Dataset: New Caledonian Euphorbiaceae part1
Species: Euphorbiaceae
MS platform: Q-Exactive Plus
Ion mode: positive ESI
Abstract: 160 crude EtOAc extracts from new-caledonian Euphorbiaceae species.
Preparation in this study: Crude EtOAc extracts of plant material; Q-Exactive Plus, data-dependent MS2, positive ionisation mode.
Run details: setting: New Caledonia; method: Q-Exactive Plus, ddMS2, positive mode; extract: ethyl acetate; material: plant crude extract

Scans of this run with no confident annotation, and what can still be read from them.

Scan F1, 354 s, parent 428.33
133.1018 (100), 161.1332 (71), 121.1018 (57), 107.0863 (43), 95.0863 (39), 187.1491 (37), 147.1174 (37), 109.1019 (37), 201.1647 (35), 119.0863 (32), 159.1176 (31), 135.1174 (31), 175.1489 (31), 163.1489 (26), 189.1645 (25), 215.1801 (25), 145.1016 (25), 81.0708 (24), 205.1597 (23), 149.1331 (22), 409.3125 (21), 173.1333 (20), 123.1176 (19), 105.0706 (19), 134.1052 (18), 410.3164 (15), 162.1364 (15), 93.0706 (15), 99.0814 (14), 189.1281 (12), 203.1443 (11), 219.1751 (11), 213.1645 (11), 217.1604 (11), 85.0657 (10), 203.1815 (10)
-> Fragments with one fitting formula: 173.1333 C13H17+, 161.1332 C12H17+, 159.1176 C12H15+, 149.1331 C11H17+, 145.1016 C11H13+.

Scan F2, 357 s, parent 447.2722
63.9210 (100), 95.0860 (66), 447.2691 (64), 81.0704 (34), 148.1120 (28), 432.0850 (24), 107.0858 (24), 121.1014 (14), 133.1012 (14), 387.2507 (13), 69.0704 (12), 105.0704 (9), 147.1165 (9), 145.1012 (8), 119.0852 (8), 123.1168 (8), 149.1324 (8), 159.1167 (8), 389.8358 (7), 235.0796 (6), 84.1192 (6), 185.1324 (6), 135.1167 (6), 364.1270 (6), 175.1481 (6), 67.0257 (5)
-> Fragments with one fitting formula: 159.1167 C12H15+, 149.1324 C11H17+, 148.1120 C10H14N+, 145.1012 C11H13+, 119.0852 C9H11+, 107.0858 C8H11+, 105.0704 C8H9+, 95.0860 C7H11+, 81.0704 C6H9+, 69.0704 C5H9+.

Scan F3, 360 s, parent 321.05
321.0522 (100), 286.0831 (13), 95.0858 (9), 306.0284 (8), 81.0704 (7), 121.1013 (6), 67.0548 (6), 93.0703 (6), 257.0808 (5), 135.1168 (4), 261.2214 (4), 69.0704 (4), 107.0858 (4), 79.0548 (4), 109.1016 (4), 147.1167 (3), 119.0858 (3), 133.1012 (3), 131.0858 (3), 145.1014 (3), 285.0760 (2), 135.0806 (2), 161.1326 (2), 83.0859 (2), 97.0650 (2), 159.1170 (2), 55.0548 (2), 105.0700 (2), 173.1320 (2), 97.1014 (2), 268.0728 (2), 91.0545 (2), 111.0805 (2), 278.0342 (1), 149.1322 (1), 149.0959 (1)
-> Fragments with one fitting formula: 119.0858 C9H11+, 111.0805 C7H11O+, 109.1016 C8H13+, 107.0858 C8H11+, 105.0700 C8H9+, 97.1014 C7H13+, 97.0650 C6H9O+, 95.0858 C7H11+, 93.0703 C7H9+, 91.0545 C7H7+, 83.0859 C6H11+, 81.0704 C6H9+, 79.0548 C6H7+, 69.0704 C5H9+, 67.0548 C5H7+, 55.0548 C4H7+.
